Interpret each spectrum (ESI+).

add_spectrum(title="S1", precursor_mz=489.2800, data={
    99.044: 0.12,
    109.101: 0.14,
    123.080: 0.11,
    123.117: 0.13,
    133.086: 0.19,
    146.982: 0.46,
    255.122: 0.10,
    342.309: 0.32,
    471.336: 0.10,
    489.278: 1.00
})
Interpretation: Best ion formula, uncertain: C26H42NaO7+. A better scan would help confirm this. Observed at 552 s.

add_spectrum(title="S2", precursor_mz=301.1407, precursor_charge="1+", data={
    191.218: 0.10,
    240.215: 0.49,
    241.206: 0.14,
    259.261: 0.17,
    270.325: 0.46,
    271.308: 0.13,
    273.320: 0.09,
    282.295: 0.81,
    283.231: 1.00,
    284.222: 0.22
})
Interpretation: Best ion formula, uncertain: C16H22NaO4+. A better scan would help confirm this. Some main peaks are unassigned, so the spectrum may be mixed. Observed at 563 s.

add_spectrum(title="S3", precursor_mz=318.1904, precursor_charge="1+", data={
    97.065: (0.44, "C6H9O+"),
    99.044: (1.00, "C5H7O2+"),
    101.060: (0.15, "C5H9O2+"),
    109.065: (0.07, "C7H9O+"),
    113.060: (0.11, "C6H9O2+"),
    115.075: (0.36, "C6H11O2+"),
    123.080: (0.08, "C8H11O+ (C7H17NO5 lost)"),
    127.075: (0.07, "C7H11O2+ (C8H17NO4 lost)"),
    141.090: (0.08, "C8H13O2+ (C7H15NO4 lost)"),
    157.086: (0.38, "C8H13O3+ (C7H15NO3 lost)")
})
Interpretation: Ion C15H28NO6+, likely [M+NH4]+ of C15H24O6; structure open. Confidence 0.87. Observed at 573 s.
Possible structures for C15H24O6 [M+NH4]+ (probability): CC=COC1C(C2COC(C)(C)O2)OC2OC(C)(C)OC21, p=0.11; something else, p=0.89

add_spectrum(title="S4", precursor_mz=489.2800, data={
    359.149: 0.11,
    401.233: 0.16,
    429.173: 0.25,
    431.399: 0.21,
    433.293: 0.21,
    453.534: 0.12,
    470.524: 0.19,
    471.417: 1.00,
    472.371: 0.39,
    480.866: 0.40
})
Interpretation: Best ion formula, uncertain: C26H42NaO7+. A better scan would help confirm this. Some main peaks are unassigned, so the spectrum may be mixed. Observed at 553 s.

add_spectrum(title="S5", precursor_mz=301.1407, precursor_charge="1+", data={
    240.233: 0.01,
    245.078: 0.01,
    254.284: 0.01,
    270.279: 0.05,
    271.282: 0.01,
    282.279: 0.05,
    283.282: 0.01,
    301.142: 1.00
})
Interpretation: Best ion formula, uncertain: C16H22NaO4+. A better scan would help confirm this. Observed at 562 s.

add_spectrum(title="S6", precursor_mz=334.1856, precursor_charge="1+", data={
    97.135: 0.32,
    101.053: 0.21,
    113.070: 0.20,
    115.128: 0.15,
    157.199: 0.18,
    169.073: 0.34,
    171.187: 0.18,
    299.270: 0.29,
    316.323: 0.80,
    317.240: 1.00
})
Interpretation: Best ion formula, uncertain: C15H28NO7+. A better scan would help confirm this. Some main peaks are unassigned, so the spectrum may be mixed. Observed at 539 s.

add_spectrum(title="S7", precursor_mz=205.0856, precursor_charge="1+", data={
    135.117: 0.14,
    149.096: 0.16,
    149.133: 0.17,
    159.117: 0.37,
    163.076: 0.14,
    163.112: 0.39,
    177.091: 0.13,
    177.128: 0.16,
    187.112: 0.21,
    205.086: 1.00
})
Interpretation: Best ion formula, uncertain: C12H13O3+. A better scan would help confirm this. Observed at 541 s.

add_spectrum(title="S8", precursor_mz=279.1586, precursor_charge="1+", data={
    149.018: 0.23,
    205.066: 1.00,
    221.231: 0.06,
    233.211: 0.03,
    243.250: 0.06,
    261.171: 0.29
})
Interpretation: Ion formula C16H23O4+; adduct and structure open. A better scan would help confirm this. Some main peaks are unassigned, so the spectrum may be mixed. Observed at 538 s.

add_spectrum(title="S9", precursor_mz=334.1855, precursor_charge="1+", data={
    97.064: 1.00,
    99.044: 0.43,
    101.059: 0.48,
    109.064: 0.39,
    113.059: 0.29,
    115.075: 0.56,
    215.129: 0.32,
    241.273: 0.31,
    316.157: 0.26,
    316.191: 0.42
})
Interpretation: Ranked ion formulas (unconfirmed): C15H28NO7+ 0.54. Under C15H28NO7+: main product ions: 115.075 C6H11O2+, 113.059 C6H9O2+, 109.064 C7H9O+, 101.059 C5H9O2+, 99.044 C5H7O2+, 97.064 C6H9O+. Observed at 573 s.

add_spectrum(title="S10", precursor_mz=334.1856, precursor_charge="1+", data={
    97.065: (1.00, "C6H9O+"),
    99.044: (0.50, "C5H7O2+"),
    101.060: (0.39, "C5H9O2+"),
    109.065: (0.35, "C7H9O+"),
    113.059: (0.32, "C6H9O2+"),
    115.076: (0.34, "C6H11O2+"),
    119.085: (0.44, "C9H11+"),
    120.089: 0.36,
    241.272: 0.40,
    316.189: 0.37
})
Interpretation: Ion C15H28NO7+, likely [M+NH4]+ of C15H24O7; structure open. A better scan would help confirm this. Confidence 0.72. Observed at 538 s.

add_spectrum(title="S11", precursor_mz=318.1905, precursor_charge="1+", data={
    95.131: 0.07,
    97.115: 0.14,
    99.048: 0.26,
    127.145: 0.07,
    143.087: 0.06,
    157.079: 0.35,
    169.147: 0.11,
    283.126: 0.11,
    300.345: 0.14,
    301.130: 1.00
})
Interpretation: Ion formula C15H28NO6+; adduct and structure open. A better scan would help confirm this. Some main peaks are unassigned, so the spectrum may be mixed. Observed at 552 s.

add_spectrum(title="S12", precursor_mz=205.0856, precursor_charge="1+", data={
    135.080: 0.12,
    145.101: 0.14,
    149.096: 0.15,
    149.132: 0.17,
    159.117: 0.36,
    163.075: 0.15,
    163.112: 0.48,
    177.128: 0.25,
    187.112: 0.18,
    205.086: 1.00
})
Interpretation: Best ion formula, uncertain: C12H13O3+. A better scan would help confirm this. Observed at 549 s.

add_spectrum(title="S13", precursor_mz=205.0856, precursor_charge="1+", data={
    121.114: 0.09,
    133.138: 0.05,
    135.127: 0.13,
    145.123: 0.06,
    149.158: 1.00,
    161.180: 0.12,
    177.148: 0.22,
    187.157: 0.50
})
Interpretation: Best ion formula, uncertain: C12H13O3+. A better scan would help confirm this. Some main peaks are unassigned, so the spectrum may be mixed. Observed at 577 s.

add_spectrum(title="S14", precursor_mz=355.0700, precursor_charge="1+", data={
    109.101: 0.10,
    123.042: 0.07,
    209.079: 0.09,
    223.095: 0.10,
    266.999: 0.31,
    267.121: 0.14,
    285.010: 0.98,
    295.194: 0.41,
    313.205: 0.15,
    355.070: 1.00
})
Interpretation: Reads as siloxane background ion. Confidence 0.95. Observed at 539 s.

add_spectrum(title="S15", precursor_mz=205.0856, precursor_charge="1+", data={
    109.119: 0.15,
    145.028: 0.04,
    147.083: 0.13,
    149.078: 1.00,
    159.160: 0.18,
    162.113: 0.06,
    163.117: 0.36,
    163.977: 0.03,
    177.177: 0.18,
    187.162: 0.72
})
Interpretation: Best ion formula, uncertain: C12H13O3+. May be an in-source fragment. Some main peaks are unassigned, so the spectrum may be mixed. Observed at 561 s.

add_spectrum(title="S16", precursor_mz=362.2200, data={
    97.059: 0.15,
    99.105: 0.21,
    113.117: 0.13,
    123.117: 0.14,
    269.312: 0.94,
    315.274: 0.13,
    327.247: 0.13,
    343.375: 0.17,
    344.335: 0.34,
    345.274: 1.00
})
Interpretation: Small ions: 123.117 C9H15+. Observed at 573 s.

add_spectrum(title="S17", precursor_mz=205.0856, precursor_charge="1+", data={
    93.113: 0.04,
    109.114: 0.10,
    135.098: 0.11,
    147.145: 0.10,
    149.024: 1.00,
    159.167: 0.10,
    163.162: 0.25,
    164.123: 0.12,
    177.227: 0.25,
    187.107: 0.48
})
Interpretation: Best ion formula, uncertain: C12H13O3+. Some main peaks are unassigned, so the spectrum may be mixed. Observed at 542 s.

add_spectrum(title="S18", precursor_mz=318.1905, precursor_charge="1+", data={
    95.085: (0.06, "C7H11+"),
    97.065: (0.44, "C6H9O+"),
    99.044: (1.00, "C5H7O2+"),
    101.060: (0.13, "C5H9O2+"),
    113.059: (0.09, "C6H9O2+"),
    115.075: (0.34, "C6H11O2+"),
    123.081: (0.07, "C8H11O+ (C7H17NO5 lost)"),
    125.060: (0.06, "C7H9O2+ (C8H19NO4 lost)"),
    141.091: (0.05, "C8H13O2+ (C7H15NO4 lost)"),
    157.086: (0.39, "C8H13O3+ (C7H15NO3 lost)")
})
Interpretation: Ion C15H28NO6+, likely [M+NH4]+ of C15H24O6; structure open. Confidence 0.88. Observed at 535 s.
Possible structures for C15H24O6 [M+NH4]+ (probability): CC=COC1C(C2COC(C)(C)O2)OC2OC(C)(C)OC21, p=0.11; something else, p=0.89

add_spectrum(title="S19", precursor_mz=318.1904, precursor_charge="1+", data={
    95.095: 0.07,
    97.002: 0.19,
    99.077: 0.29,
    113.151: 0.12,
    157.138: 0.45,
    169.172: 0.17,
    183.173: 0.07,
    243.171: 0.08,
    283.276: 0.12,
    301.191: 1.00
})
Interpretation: Ion formula C15H28NO6+; adduct and structure open. A better scan would help confirm this. Some main peaks are unassigned, so the spectrum may be mixed. Observed at 574 s.

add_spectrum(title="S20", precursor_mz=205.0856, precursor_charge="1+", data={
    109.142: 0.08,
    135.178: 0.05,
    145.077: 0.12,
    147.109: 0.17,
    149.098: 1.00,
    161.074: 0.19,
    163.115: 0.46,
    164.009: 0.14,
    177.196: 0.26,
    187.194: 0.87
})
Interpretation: Best ion formula, uncertain: C12H13O3+. A better scan would help confirm this. Some main peaks are unassigned, so the spectrum may be mixed. Observed at 550 s.

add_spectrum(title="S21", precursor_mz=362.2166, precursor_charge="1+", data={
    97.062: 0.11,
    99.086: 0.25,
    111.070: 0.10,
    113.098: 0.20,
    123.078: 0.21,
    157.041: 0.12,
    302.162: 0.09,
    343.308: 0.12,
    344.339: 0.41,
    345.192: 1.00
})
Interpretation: Ion formula C17H32NO7+; adduct and structure open. A better scan would help confirm this. Observed at 583 s.

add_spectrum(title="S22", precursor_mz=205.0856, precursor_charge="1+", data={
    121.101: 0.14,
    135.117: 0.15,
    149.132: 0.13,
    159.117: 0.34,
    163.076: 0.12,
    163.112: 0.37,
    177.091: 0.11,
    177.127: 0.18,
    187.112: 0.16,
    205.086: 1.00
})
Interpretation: Best ion formula, uncertain: C12H13O3+. This spectrum alone may not be enough to confirm it. Observed at 560 s.

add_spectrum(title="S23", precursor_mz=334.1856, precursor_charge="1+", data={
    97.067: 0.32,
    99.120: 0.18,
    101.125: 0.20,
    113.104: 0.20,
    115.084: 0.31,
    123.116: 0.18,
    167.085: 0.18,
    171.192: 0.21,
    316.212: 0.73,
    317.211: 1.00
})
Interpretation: Ion formula C15H28NO7+; adduct and structure open. A better scan would help confirm this. Some main peaks are unassigned, so the spectrum may be mixed. Observed at 549 s.

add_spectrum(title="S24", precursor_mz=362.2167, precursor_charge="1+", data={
    97.065: (0.25, "C6H9O+"),
    99.044: (0.30, "C5H7O2+"),
    113.060: (0.12, "C6H9O2+"),
    115.075: (0.11, "C6H11O2+"),
    119.085: (1.00, "C9H11+"),
    120.089: 0.56,
    123.081: (0.11, "C8H11O+"),
    157.086: (0.09, "C8H13O3+"),
    240.268: 0.14,
    241.272: 0.25
})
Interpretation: Best ion formula, uncertain: C17H32NO7+. This spectrum alone may not be enough to confirm it. Confidence 0.61. Observed at 547 s.

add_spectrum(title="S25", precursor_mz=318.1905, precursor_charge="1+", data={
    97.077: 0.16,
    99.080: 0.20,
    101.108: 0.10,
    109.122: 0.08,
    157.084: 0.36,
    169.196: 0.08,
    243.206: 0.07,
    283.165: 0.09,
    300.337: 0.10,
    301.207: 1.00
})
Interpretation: Ion formula C15H28NO6+; adduct and structure open. A better scan would help confirm this. Some main peaks are unassigned, so the spectrum may be mixed. Observed at 536 s.

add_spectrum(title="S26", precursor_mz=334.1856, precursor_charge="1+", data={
    97.065: (1.00, "C6H9O+"),
    99.044: (0.65, "C5H7O2+"),
    101.060: (0.77, "C5H9O2+"),
    113.059: (0.59, "C6H9O2+"),
    115.075: (0.72, "C6H11O2+"),
    119.085: (0.61, "C9H11+"),
    123.080: (0.36, "C8H11O+"),
    169.085: (0.60, "C9H13O3+ (C6H15NO4 lost)"),
    241.273: 0.39,
    316.228: 0.67
})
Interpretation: Best ion formula, uncertain: C15H28NO7+. This spectrum alone may not be enough to confirm it. Confidence 0.63. Observed at 561 s.

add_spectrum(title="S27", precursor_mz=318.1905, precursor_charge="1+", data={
    97.065: (0.41, "C6H9O+"),
    99.044: (1.00, "C5H7O2+"),
    101.060: (0.13, "C5H9O2+"),
    113.060: (0.12, "C6H9O2+"),
    115.075: (0.30, "C6H11O2+"),
    123.081: (0.10, "C8H11O+ (C7H17NO5 lost)"),
    141.092: (0.05, "C8H13O2+ (C7H15NO4 lost)"),
    143.071: (0.05, "C7H11O3+ (C8H17NO3 lost)"),
    157.086: (0.35, "C8H13O3+ (C7H15NO3 lost)"),
    169.086: (0.06, "C9H13O3+ (C6H15NO3 lost)")
})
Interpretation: Ion C15H28NO6+, likely [M+NH4]+ of C15H24O6; structure open. Confidence 0.87. Observed at 551 s.
Possible structures for C15H24O6 [M+NH4]+ (probability): CC=COC1C(C2COC(C)(C)O2)OC2OC(C)(C)OC21, p=0.11; something else, p=0.89

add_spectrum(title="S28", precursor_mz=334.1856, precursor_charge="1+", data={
    97.064: (1.00, "C6H9O+"),
    99.044: (0.72, "C5H7O2+"),
    101.059: (0.43, "C5H9O2+"),
    113.060: (0.72, "C6H9O2+"),
    115.075: (0.53, "C6H11O2+"),
    120.088: 0.41,
    123.080: (0.52, "C8H11O+"),
    131.071: (0.44, "C6H11O3+"),
    169.086: (0.49, "C9H13O3+ (C6H15NO4 lost)"),
    316.190: 0.62
})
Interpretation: Ion C15H28NO7+, likely [M+NH4]+ of C15H24O7; structure open. A better scan would help confirm this. Confidence 0.75. Observed at 548 s.

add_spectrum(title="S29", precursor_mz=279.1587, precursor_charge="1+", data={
    123.069: 0.04,
    149.020: 0.24,
    205.086: (1.00, "C12H13O3+ (C4H10O lost)"),
    219.196: 0.04,
    221.273: 0.04,
    243.259: 0.07,
    261.275: 0.33
})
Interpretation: Ion C16H23O4+, likely [M+H]+ of C16H22O4; structure open. Confidence 0.86. Observed at 559 s.
Possible structures for C16H22O4 [M+H]+ (probability): Dibutyl phthalate, CCCCOC(=O)c1ccccc1C(=O)OCCCC, p=0.34; Butyl isobutyl phthalate, CCCCOC(=O)c1ccccc1C(=O)OCC(C)C, p=0.03; something else, p=0.63

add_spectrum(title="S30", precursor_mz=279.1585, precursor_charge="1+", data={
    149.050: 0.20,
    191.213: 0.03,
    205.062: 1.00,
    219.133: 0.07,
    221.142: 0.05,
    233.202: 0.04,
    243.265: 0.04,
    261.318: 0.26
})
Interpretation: Ion formula C16H23O4+; adduct and structure open. A better scan would help confirm this. Some main peaks are unassigned, so the spectrum may be mixed. Observed at 570 s.

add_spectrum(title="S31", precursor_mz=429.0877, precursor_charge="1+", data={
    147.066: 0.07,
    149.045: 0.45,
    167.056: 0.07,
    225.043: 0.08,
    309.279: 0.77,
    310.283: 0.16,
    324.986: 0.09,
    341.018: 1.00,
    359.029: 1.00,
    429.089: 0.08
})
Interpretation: Reads as siloxane background ion. Confidence 0.95. Observed at 577 s.

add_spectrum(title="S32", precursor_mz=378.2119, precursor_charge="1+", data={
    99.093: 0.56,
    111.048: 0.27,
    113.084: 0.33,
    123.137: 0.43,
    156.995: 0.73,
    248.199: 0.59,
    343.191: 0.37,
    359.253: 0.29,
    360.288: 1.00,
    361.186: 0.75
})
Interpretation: Precursor loses NH3 to 361.186. Observed at 559 s.

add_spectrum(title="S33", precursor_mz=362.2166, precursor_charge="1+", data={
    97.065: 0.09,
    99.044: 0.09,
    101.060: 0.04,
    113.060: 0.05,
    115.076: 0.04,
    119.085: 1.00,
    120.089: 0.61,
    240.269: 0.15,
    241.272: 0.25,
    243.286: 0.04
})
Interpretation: Best ion formula, uncertain: C17H32NO7+. This spectrum alone may not be enough to confirm it. Observed at 538 s.

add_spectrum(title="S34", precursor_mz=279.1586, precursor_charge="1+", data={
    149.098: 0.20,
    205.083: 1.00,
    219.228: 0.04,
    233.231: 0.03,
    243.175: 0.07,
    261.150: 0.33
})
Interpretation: Best ion formula, uncertain: C16H23O4+. Some main peaks are unassigned, so the spectrum may be mixed. Observed at 547 s.

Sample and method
Source: Homo sapiens
Acquired on: LTQ Orbitrap Velos
Time: 72 h
Material: hepatocarcinoma cell line cells
Treatment: Ebola virus infection
Method: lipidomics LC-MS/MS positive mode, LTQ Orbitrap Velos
Extract: chloroform/methanol lipid phase (MPLEx)
Dataset: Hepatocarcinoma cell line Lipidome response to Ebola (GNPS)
